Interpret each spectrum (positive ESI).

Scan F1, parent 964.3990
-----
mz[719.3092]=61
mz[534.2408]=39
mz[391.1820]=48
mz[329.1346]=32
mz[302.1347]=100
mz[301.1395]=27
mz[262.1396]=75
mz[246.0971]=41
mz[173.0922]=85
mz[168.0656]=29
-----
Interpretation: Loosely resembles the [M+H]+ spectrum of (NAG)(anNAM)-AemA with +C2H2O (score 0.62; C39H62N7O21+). By mass alone: 173.0922 C7H13N2O3+, 168.0656 C8H10NO3+. Elutes at 2.9 min.

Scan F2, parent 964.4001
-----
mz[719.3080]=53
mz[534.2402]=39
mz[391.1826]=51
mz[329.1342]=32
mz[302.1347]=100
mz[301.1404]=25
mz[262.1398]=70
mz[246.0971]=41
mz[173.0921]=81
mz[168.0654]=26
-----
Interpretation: By mass alone: 173.0921 C7H13N2O3+, 168.0654 C8H10NO3+. Elutes at 2.9 min.

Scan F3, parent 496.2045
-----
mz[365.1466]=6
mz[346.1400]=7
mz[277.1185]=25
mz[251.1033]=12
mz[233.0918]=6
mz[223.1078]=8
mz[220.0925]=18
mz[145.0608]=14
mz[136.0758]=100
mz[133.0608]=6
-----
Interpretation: Candidate ion formulas, none certain: C21H30N5O9+, score 0.20. By mass alone: 145.0608 C5H9N2O3+, 136.0758 C8H10NO+. Possible markers: 136.0758 (tyrosine immonium). Elutes at 3.0 min.

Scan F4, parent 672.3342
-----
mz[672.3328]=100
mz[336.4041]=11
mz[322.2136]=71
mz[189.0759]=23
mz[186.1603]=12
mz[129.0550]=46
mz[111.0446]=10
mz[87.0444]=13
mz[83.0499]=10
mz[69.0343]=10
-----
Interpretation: By mass alone: 129.0550 C6H9O3+, 111.0446 C6H7O2+, 87.0444 C4H7O2+. Elutes at 3.0 min.

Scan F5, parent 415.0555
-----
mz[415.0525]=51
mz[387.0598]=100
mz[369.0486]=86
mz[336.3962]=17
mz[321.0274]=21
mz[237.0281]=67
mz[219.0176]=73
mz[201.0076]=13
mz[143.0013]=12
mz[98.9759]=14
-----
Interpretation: Reads as metal adduct ion. Elutes at 2.7 min.

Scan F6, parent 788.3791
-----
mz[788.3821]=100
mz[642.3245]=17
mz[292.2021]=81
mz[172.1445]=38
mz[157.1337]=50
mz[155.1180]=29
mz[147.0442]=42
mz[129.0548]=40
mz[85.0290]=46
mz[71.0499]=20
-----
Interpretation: By mass alone: 172.1445 C8H18N3O+, 157.1337 C8H17N2O+, 155.1180 C8H15N2O+, 129.0548 C6H9O3+, 85.0290 C4H5O2+. Elutes at 3.2 min.

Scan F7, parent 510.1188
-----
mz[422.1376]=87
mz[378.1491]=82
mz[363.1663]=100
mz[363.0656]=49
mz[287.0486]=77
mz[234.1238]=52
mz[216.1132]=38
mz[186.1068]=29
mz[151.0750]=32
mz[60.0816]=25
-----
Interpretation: Unknown. Elutes at 3.2 min.

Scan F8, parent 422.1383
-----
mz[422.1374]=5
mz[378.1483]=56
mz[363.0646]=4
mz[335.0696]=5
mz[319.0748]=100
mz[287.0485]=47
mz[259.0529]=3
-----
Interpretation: Candidate ion formulas, none certain: C19H24N3O6S+, score 0.82. If right, neutral C19H23N3O6S, [M+H]+. If C19H24N3O6S+: fragments: 378.1483 C18H24N3O4S+, 335.0696 C15H15N2O5S+, 319.0748 C15H15N2O4S+, 287.0485 C14H11N2O3S+. Precursor loses CO2 to 378.1483. Elutes at 3.2 min.

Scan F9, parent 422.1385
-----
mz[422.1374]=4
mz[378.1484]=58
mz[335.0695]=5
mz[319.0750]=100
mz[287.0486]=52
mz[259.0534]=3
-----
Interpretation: Candidate ion formulas, none certain: C19H24N3O6S+, score 0.58. If right, neutral C19H23N3O6S, [M+H]+. If C19H24N3O6S+: main product ions: 378.1484 C18H24N3O4S+, 335.0695 C15H15N2O5S+, 319.0750 C15H15N2O4S+, 287.0486 C14H11N2O3S+. Precursor loses CO2 to 378.1484. Elutes at 3.1 min.

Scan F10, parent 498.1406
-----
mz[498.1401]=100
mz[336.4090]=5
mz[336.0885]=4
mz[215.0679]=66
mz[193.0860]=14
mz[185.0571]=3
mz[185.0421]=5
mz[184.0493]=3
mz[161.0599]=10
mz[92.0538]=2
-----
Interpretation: Candidate ion formulas, none certain: C20H29NNaO10S+, score 0.08. Elutes at 3.0 min.

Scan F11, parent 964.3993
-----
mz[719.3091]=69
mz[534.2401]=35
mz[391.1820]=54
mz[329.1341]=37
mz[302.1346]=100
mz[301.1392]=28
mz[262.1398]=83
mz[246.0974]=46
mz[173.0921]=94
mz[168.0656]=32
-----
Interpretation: By mass alone: 173.0921 C7H13N2O3+, 168.0656 C8H10NO3+. Elutes at 2.9 min.

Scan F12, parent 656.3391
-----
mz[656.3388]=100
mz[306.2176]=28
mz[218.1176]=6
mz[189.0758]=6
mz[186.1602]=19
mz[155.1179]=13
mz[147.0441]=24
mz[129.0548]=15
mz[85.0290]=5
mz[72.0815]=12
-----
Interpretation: Tentative composition C31H50N3O12+. Elutes at 3.2 min.
Fragment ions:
- m/z 72.0815 C4H10N+
- m/z 85.0290 C4H5O2+
- m/z 129.0548 C6H9O3+
- m/z 147.0441 C9H7O2+
- m/z 155.1179 C8H15N2O+
- m/z 186.1602 C9H20N3O+
- m/z 189.0758 C8H13O5+
- m/z 218.1176 C13H16NO2+
- m/z 306.2176 C17H28N3O2+
- m/z 656.3388 precursor

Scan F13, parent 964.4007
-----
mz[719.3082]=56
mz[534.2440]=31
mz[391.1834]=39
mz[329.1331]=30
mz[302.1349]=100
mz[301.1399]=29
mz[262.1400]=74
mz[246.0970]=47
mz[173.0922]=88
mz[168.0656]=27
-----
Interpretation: By mass alone: 173.0922 C7H13N2O3+, 168.0656 C8H10NO3+. Elutes at 2.8 min.

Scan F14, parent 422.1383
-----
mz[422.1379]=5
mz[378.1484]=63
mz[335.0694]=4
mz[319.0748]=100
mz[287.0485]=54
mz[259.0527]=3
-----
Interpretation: Candidate ion formulas, none certain: C19H24N3O6S+, score 0.84. If right, neutral C19H23N3O6S, [M+H]+. If C19H24N3O6S+: fragments: 378.1484 C18H24N3O4S+, 335.0694 C15H15N2O5S+, 319.0748 C15H15N2O4S+, 287.0485 C14H11N2O3S+. Precursor loses CO2 to 378.1484. Elutes at 3.2 min.

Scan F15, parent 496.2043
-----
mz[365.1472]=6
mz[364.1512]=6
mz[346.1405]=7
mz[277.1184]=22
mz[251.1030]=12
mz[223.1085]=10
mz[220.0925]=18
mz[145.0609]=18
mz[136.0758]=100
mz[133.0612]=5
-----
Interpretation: Tentative composition C20H34NO13+. This scan alone may not settle the call. Elutes at 3.0 min.

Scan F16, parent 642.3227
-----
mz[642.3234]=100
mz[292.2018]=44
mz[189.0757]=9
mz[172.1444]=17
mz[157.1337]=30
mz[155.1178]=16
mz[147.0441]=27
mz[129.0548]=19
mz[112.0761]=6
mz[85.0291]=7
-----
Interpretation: Tentative composition C30H48N3O12+. Elutes at 3.1 min.
Fragment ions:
- m/z 85.0291 C4H5O2+
- m/z 112.0761 C6H10NO+
- m/z 129.0548 C6H9O3+
- m/z 147.0441 C9H7O2+
- m/z 155.1178 C8H15N2O+
- m/z 157.1337 C8H17N2O+
- m/z 172.1444 C8H18N3O+
- m/z 189.0757 C8H13O5+
- m/z 292.2018 C16H26N3O2+
- m/z 642.3234 precursor

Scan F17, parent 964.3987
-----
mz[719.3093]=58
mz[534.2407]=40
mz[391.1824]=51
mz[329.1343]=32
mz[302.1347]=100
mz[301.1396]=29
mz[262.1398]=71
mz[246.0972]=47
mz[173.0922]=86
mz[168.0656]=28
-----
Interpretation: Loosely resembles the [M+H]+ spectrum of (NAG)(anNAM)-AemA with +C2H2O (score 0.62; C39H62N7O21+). By mass alone: 173.0922 C7H13N2O3+, 168.0656 C8H10NO3+. Elutes at 2.9 min.

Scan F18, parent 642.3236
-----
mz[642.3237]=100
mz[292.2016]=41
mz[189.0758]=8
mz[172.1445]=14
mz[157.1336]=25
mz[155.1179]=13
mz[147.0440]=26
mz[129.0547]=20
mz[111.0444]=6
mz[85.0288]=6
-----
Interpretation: Tentative composition C30H48N3O12+. Elutes at 3.1 min.
Fragment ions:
- m/z 85.0288 C4H5O2+
- m/z 111.0444 C6H7O2+
- m/z 129.0547 C6H9O3+
- m/z 147.0440 C9H7O2+
- m/z 155.1179 C8H15N2O+
- m/z 157.1336 C8H17N2O+
- m/z 172.1445 C8H18N3O+
- m/z 189.0758 C8H13O5+
- m/z 292.2016 C16H26N3O2+
- m/z 642.3237 precursor

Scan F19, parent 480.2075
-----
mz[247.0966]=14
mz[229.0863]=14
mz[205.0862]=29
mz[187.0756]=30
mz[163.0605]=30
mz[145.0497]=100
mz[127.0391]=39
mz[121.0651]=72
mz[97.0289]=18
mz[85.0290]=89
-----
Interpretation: Tentatively OCC1OC(OCCc2ccc(OC3OC(CO)C(O)C(O)C3O)cc2)C(O)C(O)C1O or a related isomer (C20H30O12, [M+NH4]+). Elutes at 2.9 min.
Fragment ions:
- m/z 85.0290 C4H5O2+
- m/z 97.0289 C5H5O2+
- m/z 121.0651 C8H9O+
- m/z 127.0391 C6H7O3+
- m/z 145.0497 C6H9O4+
- m/z 163.0605 C6H11O5+
- m/z 187.0756 C12H11O2+
- m/z 205.0862 C12H13O3+
- m/z 229.0863 C14H13O3+
- m/z 247.0966 C14H15O4+

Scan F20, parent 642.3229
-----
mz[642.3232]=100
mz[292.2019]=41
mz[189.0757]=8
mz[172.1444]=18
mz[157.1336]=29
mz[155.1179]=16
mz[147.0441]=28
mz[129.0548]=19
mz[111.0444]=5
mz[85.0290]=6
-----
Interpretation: Tentative composition C30H48N3O12+. Elutes at 3.1 min.
Fragment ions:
- m/z 85.0290 C4H5O2+
- m/z 111.0444 C6H7O2+
- m/z 129.0548 C6H9O3+
- m/z 147.0441 C9H7O2+
- m/z 155.1179 C8H15N2O+
- m/z 157.1336 C8H17N2O+
- m/z 172.1444 C8H18N3O+
- m/z 189.0757 C8H13O5+
- m/z 292.2019 C16H26N3O2+
- m/z 642.3232 precursor

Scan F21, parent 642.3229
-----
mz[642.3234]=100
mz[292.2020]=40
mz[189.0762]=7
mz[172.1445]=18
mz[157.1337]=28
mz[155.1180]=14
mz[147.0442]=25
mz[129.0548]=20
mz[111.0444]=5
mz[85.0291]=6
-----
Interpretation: Tentative composition C30H48N3O12+. Elutes at 3.1 min.
Fragment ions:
- m/z 85.0291 C4H5O2+
- m/z 111.0444 C6H7O2+
- m/z 129.0548 C6H9O3+
- m/z 147.0442 C9H7O2+
- m/z 155.1180 C8H15N2O+
- m/z 157.1337 C8H17N2O+
- m/z 172.1445 C8H18N3O+
- m/z 189.0762 C8H13O5+
- m/z 292.2020 C16H26N3O2+
- m/z 642.3234 precursor

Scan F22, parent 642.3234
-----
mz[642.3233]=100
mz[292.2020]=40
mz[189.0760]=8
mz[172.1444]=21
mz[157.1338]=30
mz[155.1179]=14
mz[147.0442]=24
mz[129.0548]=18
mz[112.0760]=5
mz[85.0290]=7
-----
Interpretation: Tentative composition C30H48N3O12+. Elutes at 3.1 min.
Fragment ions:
- m/z 85.0290 C4H5O2+
- m/z 112.0760 C6H10NO+
- m/z 129.0548 C6H9O3+
- m/z 147.0442 C9H7O2+
- m/z 155.1179 C8H15N2O+
- m/z 157.1338 C8H17N2O+
- m/z 172.1444 C8H18N3O+
- m/z 189.0760 C8H13O5+
- m/z 292.2020 C16H26N3O2+
- m/z 642.3233 precursor

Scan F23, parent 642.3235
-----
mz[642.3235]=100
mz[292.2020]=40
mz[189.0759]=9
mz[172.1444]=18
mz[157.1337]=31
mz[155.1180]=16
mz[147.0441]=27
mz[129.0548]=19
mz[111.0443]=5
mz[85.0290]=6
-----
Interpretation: Tentative composition C30H48N3O12+. Elutes at 3.1 min.
Fragment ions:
- m/z 85.0290 C4H5O2+
- m/z 111.0443 C6H7O2+
- m/z 129.0548 C6H9O3+
- m/z 147.0441 C9H7O2+
- m/z 155.1180 C8H15N2O+
- m/z 157.1337 C8H17N2O+
- m/z 172.1444 C8H18N3O+
- m/z 189.0759 C8H13O5+
- m/z 292.2020 C16H26N3O2+
- m/z 642.3235 precursor

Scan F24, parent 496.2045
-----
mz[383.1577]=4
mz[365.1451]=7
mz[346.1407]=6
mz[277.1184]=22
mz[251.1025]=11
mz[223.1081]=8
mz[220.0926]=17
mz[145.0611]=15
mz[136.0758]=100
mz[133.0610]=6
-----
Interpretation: By mass alone: 145.0611 C5H9N2O3+, 136.0758 C8H10NO+. Possible markers: 136.0758 (tyrosine immonium). Elutes at 3.0 min.

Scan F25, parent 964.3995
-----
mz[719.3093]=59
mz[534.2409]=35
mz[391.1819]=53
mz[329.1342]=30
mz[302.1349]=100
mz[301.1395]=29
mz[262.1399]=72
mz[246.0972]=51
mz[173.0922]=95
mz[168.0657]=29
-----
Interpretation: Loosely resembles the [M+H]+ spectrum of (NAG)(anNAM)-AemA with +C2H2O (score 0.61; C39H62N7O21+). By mass alone: 173.0922 C7H13N2O3+, 168.0657 C8H10NO3+. Elutes at 2.9 min.

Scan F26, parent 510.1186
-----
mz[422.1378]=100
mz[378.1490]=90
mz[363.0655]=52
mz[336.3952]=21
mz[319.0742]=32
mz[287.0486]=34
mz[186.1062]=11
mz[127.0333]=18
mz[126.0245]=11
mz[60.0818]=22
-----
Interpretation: No confident match or formula. Elutes at 2.8 min.

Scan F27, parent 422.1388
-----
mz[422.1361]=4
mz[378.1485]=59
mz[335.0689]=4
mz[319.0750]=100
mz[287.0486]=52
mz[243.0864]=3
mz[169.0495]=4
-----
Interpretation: Candidate ion formulas, none certain: C19H24N3O6S+, score 0.24. Precursor loses CO2 to 378.1485. Elutes at 3.1 min.

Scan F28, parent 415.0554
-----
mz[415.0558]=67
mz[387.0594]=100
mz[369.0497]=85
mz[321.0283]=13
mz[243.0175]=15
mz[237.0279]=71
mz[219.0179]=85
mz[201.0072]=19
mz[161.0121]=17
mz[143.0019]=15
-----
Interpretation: Reads as metal adduct ion. Elutes at 2.8 min.

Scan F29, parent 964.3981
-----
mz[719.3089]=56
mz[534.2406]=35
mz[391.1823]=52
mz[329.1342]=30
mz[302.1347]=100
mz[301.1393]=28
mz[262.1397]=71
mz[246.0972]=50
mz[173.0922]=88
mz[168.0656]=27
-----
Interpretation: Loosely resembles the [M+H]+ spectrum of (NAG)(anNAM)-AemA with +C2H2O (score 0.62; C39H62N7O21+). By mass alone: 173.0922 C7H13N2O3+, 168.0656 C8H10NO3+. Elutes at 2.9 min.

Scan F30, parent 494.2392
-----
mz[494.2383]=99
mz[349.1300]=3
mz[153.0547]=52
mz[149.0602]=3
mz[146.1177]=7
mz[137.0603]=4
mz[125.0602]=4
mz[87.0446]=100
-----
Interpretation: Candidate ion formulas, none certain: C26H40NO4S2+, score 0.45. By mass alone: 153.0547 C8H9O3+, 146.1177 C7H16NO2+, 87.0446 C4H7O2+. Elutes at 3.0 min.

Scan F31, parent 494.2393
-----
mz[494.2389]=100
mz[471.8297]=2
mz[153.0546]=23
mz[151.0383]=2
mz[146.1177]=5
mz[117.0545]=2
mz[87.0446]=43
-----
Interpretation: Candidate ion formulas, none certain: C25H36NO9+, score 0.24. By mass alone: 153.0546 C8H9O3+, 146.1177 C7H16NO2+, 87.0446 C4H7O2+. Elutes at 3.0 min.

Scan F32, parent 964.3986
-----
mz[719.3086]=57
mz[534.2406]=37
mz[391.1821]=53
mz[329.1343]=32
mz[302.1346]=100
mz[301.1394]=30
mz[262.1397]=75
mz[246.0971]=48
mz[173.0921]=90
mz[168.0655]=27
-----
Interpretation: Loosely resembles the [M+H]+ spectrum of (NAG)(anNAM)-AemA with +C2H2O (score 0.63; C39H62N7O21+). By mass alone: 173.0921 C7H13N2O3+, 168.0655 C8H10NO3+. Elutes at 2.9 min.

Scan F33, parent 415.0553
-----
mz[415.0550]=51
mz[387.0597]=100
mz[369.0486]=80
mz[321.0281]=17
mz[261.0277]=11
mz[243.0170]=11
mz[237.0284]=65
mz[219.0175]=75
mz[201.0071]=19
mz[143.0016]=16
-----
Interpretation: Reads as metal adduct ion. Elutes at 2.8 min.

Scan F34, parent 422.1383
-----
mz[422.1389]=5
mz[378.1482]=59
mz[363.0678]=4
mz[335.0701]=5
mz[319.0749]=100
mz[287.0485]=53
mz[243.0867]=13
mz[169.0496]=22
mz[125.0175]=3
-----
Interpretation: Candidate ion formulas, none certain: C19H24N3O6S+, score 0.82. If right, neutral C19H23N3O6S, [M+H]+. If C19H24N3O6S+: main product ions: 378.1482 C18H24N3O4S+, 335.0701 C15H15N2O5S+, 319.0749 C15H15N2O4S+, 287.0485 C14H11N2O3S+, 243.0867 C11H15O6+, 169.0496 C8H9O4+. Precursor loses CO2 to 378.1482. Elutes at 3.1 min.

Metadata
Species named by the depositors: Viridiplantae
Mass spectrometer: Orbitrap Fusion
Setting: botanical garden, adult live plants
Title: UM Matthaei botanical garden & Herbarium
